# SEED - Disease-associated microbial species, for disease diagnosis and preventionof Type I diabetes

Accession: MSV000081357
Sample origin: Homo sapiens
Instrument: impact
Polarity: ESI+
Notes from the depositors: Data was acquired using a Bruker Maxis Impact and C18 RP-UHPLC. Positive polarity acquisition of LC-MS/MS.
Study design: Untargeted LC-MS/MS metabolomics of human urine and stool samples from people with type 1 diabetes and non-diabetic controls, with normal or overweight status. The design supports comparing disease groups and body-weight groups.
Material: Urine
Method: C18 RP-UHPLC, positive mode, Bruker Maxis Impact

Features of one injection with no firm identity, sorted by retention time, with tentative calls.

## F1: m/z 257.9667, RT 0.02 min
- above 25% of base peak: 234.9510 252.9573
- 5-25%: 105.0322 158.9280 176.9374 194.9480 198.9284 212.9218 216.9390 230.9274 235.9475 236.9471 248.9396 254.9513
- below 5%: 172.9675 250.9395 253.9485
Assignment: Likely inorganic or metal-containing ion. Estimated probability 0.80.

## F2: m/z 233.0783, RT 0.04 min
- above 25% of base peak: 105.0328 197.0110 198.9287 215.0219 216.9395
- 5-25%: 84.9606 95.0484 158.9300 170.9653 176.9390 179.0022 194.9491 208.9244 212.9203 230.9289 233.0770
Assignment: Likely inorganic or metal-containing ion. This scan alone may not settle the call. Estimated probability 0.78.

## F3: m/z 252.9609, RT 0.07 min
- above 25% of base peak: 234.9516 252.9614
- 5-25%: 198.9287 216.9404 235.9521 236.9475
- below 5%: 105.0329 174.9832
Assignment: Likely inorganic or metal-containing ion. Estimated probability 0.80.

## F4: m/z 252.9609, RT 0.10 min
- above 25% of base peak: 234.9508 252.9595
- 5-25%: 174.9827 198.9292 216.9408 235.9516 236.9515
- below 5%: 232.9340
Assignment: Likely inorganic or metal-containing ion. Estimated probability 0.80.

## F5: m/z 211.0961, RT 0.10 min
- above 25% of base peak: 105.0330 [C7H5O+ benzoyl] 149.0592 [C9H9O2+ (piece *CCOC(=O)c1ccccc1)]
- 5-25%: 84.9591 95.0484 [C6H7O+] 106.0380 133.9787 142.9850 143.9856 172.9698 174.9852 176.9797
- below 5%: 77.0379 152.9545 156.9740 158.9706 168.9733 175.9848 194.9934
Assignment: Likely 2-(2-Hydroxyethoxy)ethyl benzoate, O=C(OCCOCCO)c1ccccc1 (C11H14O4, [M+H]+). Class: Benzene and substituted derivatives. Estimated probability 0.72.
Ranked candidates for C11H14O4 [M+H]+: 2-(2-Hydroxyethoxy)ethyl benzoate, O=C(OCCOCCO)c1ccccc1, p=72%; not listed, p=28%

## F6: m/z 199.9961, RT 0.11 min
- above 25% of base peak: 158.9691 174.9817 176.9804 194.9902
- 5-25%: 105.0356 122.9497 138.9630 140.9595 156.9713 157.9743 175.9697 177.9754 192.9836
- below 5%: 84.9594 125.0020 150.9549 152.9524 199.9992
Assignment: Likely inorganic or metal-containing ion. Estimated probability 0.80.

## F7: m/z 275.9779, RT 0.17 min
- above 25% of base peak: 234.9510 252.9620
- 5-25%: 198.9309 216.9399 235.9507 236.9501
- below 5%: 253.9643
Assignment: Likely inorganic or metal-containing ion. Estimated probability 0.80.

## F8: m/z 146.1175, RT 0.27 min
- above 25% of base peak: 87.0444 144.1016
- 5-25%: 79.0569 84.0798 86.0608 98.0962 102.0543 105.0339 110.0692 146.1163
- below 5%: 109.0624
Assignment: Ion formula C7H16NO2+; adduct and structure open.

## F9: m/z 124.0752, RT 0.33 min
- above 25% of base peak: 80.0495 [C5H6N+ (loss of C2H4O)] 96.0439 [C5H6NO+ (loss of C2H4)] 124.0751 [precursor]
- 5-25%: 78.0339 [C5H4N+ (loss of C2H6O)] 79.0538 [C6H7+ (loss of CH3NO)] 81.0564 83.0368 94.0659 [C6H8N+ (loss of CH2O)] 96.0794 [C6H10N+ (loss of CO)] 108.0439 [C6H6NO+ (loss of CH4)] 111.0297
- below 5%: 105.0436 106.0652 [C7H8N+ (loss of H2O)] 109.0483
Assignment: Likely formula C7H9NO ([M+H]+, ion C7H10NO+). This scan alone may not settle the call. Estimated probability 0.84.

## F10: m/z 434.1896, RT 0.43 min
- above 25% of base peak: 169.0968 [C8H13N2O2+] 201.0684 434.1893 [precursor]
- 5-25%: 127.0855 159.0592 [C6H11N2OS+] 173.0119 [C4H5N4O2S+] 191.0229 207.0185 217.0372 233.0784 235.0529 272.1451 [C12H22N3O2S+] 306.1288 315.0749 [C14H19O4S2+] 323.1550 374.1689 [C15H28N5O2S2+ (loss of C2H4O2)] 392.1807 [C15H30N5O3S2+ (loss of C2H2O)] 416.1792 [C17H30N5O3S2+ (loss of H2O)]
Assignment: Likely formula C17H31N5O4S2 ([M+H]+, ion C17H32N5O4S2+). This scan alone may not settle the call. Estimated probability 0.81.

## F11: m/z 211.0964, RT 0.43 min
- above 25% of base peak: 105.0331 [C7H5O+] 149.0594 [C9H9O2+ (loss of C2H6O2)]
- 5-25%: 95.0483 [C6H7O+] 97.0646 [C6H9O+] 108.0691 121.0768 125.0702 126.0541 149.1064 173.0138
- below 5%: 79.0545 [C6H7+] 106.0376 133.0753 135.0891 147.0955 150.0595 177.1012 191.0207
Assignment: Likely formula C11H14O4 ([M+H]+, ion C11H15O4+). Class: Benzene and substituted derivatives. Estimated probability 0.86.
Ranked candidates for C11H14O4 [M+H]+: 2-(2-Hydroxyethoxy)ethyl benzoate, O=C(OCCOCCO)c1ccccc1, p=39%; (2-hydroxy-3-methoxypropyl) benzoate, COCC(O)COC(=O)c1ccccc1, p=6%; 2-(1-hydroxyethoxy)ethyl benzoate, CC(O)OCCOC(=O)c1ccccc1, p=4%; 2-(methoxymethoxy)ethyl benzoate, COCOCCOC(=O)c1ccccc1, p=3%; not listed, p=48%

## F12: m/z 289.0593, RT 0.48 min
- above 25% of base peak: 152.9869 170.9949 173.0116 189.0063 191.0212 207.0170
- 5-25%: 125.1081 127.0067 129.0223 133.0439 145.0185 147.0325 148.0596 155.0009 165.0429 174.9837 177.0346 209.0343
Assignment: Likely metal adduct ion. Estimated probability 0.63.

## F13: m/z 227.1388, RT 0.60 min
- above 25% of base peak: 105.0338 [C7H5O+] 149.0597 [C9H9O2+ (loss of C2H10N2O)] 174.9851 184.9678 191.1180 [C11H15N2O+ (loss of 2 H2O)] 209.1268 [C11H17N2O2+ (loss of H2O)]
- 5-25%: 106.0357 121.0743 122.0811 [C4H12NO3+] 147.0299 149.1084 [C9H13N2+ (loss of C2H6O3)] 156.9725 163.1224 [C10H15N2+ (loss of CH2O2 + H2O)] 171.0326 179.1169 [C10H15N2O+ (loss of CH4O2)] 181.1337 [C10H17N2O+ (loss of CH2O2)] 189.0426 192.9970
Assignment: Ion formula probably C11H19N2O3+. Estimated probability 0.54.

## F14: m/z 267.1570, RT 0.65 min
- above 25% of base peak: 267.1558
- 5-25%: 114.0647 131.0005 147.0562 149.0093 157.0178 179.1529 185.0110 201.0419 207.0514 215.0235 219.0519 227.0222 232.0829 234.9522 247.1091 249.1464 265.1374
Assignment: Precursor loses H2O to 249.1464. Fragments with one fitting formula: 114.0647 C4H8N3O+.

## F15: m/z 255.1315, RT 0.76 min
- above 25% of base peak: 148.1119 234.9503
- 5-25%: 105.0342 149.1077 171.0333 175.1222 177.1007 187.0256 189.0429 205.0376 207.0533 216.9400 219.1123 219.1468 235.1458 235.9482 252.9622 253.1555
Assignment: Ion formula probably C12H19N2O4+. This scan alone may not settle the call. Some main peaks are unassigned, so the spectrum may be mixed.

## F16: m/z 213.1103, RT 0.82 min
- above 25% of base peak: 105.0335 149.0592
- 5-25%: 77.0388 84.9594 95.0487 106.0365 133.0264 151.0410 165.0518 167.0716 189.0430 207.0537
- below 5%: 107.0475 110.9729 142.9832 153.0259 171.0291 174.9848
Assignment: Candidate ion formulas, none certain: C11H17O4+ (52% of fragment height).

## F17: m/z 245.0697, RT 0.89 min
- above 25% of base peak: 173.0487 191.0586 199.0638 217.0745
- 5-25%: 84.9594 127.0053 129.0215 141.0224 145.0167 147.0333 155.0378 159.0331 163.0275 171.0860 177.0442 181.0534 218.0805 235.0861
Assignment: Candidate ion formulas, none certain: C8H13N4O3S+ (81% of fragment height); C10H14ClN2O3+ (84% of fragment height). Precursor loses CO to 217.0745, CH2O2 to 199.0638, CH2O2 + H2O to 181.0534.

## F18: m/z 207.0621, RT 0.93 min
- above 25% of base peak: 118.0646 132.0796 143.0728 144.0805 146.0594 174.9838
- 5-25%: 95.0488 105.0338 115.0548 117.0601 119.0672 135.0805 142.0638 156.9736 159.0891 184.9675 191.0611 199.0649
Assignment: Not annotated.

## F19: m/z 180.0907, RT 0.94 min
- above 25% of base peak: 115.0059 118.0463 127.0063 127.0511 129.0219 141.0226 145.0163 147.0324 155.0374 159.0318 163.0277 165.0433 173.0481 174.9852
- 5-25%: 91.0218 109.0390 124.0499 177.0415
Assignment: Probably not a sample metabolite as such: calcium adduct ion, CaC5H18NO3+. Estimated probability 0.52.

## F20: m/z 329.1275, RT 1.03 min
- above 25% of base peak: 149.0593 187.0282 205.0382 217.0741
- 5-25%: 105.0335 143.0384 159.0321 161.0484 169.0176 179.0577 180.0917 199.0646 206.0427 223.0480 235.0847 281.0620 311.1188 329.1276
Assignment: Likely metal adduct ion. Estimated probability 0.60.

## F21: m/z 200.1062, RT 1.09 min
- above 25% of base peak: 107.0484 [C7H7O+ (loss of C6H7N)] 174.9825 176.9805
- 5-25%: 93.0566 94.0637 [C6H8N+] 105.0429 106.0640 [C7H8N+ (loss of C6H6O)] 108.0516 156.9718 158.9696 194.9919 200.1063 [precursor]
- below 5%: 84.9597 95.0501 125.0034 147.0343 155.0358 182.0953 [C13H12N+ (loss of H2O)]
Assignment: Likely formula C13H13NO ([M+H]+, ion C13H14NO+). Estimated probability 0.81.
Ranked candidates for C13H13NO [M+H]+: 4-(2-pyridin-2-ylethyl)phenol, Oc1ccc(CCc2ccccn2)cc1, p=15%; not listed, p=85%

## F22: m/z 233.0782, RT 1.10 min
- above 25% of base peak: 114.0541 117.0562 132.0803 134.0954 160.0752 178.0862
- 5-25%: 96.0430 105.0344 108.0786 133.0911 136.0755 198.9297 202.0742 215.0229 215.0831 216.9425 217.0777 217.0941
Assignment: Ion formula probably C11H14NaO4+. This ion alone may not settle the call. Some main peaks are unassigned, so the spectrum may be mixed.

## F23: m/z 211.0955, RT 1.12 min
- above 25% of base peak: 105.0333 [C7H5O+] 149.0591 [C9H9O2+ (loss of C2H6O2)]
- 5-25%: 77.0381 [C6H5+] 84.9589 95.0495 [C6H7O+] 133.9780 142.9830 174.9851 176.9809
- below 5%: 96.0666 102.9684 156.9744 163.0270 184.9701 185.0480 187.0240 193.1342 201.0434
Assignment: [M+H]+ of C11H14O4; best candidate, uncertain: 2-(2-Hydroxyethoxy)ethyl benzoate, O=C(OCCOCCO)c1ccccc1. Class: Benzene and substituted derivatives. This scan alone may not settle the call. Estimated probability 0.68.
Ranked candidates for C11H14O4 [M+H]+: 2-(2-Hydroxyethoxy)ethyl benzoate, O=C(OCCOCCO)c1ccccc1, p=68%; not listed, p=32%

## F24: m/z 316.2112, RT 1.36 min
- above 25% of base peak: 105.0331 [C7H5O+] 149.0594 [C9H9O2+] 216.1227 [C10H18NO4+]
- 5-25%: 115.0372 150.0621 159.0646 [C7H11O4+] 172.1317 [C9H18NO2+] 176.0905 [C7H14NO4+] 316.2119 [precursor]
- below 5%: 85.0649 106.0366 139.0381 [C7H7O3+] 205.1315 217.1278 223.1445 229.0379
Assignment: Tentatively COC(=O)CCC(=O)OCCN1C(C)(C)CC(O)CC1(C)C or a related isomer (C16H29NO5, [M+H]+). Estimated probability 0.52.
Ranked candidates for C16H29NO5 [M+H]+: COC(=O)CCC(=O)OCCN1C(C)(C)CC(O)CC1(C)C, p=41%; C=C(CC(=O)OC)OOCCN1C(C)(C)CC(O)CC1(C)C, p=7%; COC(=O)CCC(=O)OCCN1C(C)(C)CCC(O)C1(C)C, p=5%; not listed, p=47%

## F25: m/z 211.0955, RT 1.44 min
- above 25% of base peak: 105.0337 [C7H5O+] 149.0592 [C9H9O2+ (loss of C2H6O2)]
- 5-25%: 84.9590 95.0508 [C6H7O+] 108.0676 151.1235 152.1308 165.1374 174.9850 193.1340 195.1474
- below 5%: 81.0681 96.0448 106.0375 108.0501 142.9821 149.0279 184.9709
Assignment: Ion formula probably C11H15O4+. Estimated probability 0.55.
Ranked candidates for C11H14O4 [M+H]+: 2-(2-Hydroxyethoxy)ethyl benzoate, O=C(OCCOCCO)c1ccccc1, p=32%; not listed, p=68%
